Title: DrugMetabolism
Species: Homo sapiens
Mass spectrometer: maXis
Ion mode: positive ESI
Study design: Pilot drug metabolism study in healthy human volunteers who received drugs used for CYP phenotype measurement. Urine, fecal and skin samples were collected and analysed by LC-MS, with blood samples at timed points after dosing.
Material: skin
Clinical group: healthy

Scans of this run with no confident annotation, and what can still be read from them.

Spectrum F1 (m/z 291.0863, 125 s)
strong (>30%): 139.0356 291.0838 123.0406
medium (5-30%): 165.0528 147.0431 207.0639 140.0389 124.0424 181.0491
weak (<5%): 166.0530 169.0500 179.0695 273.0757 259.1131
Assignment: Ion formula C15H15O6+; adduct and structure open. This scan alone may not settle the call. Some main peaks are unassigned, so the spectrum may be mixed.

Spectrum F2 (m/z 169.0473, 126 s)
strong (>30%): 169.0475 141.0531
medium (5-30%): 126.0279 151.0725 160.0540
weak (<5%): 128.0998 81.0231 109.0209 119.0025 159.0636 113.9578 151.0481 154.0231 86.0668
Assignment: Ion formula probably C6H10NaO4+. This scan alone may not settle the call.

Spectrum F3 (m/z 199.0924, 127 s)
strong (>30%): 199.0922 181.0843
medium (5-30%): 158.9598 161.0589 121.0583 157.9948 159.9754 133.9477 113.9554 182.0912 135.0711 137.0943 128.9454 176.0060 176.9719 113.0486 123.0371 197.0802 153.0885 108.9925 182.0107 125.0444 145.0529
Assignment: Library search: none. Candidate ion formulas, none certain: C8H16NaO4+ 0.18.
